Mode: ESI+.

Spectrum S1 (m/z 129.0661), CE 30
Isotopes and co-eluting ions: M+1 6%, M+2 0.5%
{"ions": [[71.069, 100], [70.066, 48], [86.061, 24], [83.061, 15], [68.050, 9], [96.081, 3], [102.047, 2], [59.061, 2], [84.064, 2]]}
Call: Best ion formula, uncertain: C5H9N2O2+. Some main peaks are unassigned, so the spectrum may be mixed. tR 10.3 min.

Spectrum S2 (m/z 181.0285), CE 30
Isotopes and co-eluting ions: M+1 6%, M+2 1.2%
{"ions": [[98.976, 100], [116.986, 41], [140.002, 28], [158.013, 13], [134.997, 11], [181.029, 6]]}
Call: Likely calcium adduct ion: CaC6H9N2O2+. tR 10.3 min.

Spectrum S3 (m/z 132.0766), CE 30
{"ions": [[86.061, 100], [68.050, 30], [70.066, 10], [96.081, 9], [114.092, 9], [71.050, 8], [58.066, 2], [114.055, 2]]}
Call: Ion C4H10N3O2+, likely [M+H]+ of C4H9N3O2; structure open. The spectrum may be mixed. tR 10.3 min.

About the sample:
Organism or sample type: Mus musculus
Instrument: Thermo Q Exactive HF-X Orbitrap
Extract: acetonitrile/methanol/water 4/4/2
Method: HILIC positive mode
Treatment: fed (control)
Material: Liver
Genotype: wild type
Project: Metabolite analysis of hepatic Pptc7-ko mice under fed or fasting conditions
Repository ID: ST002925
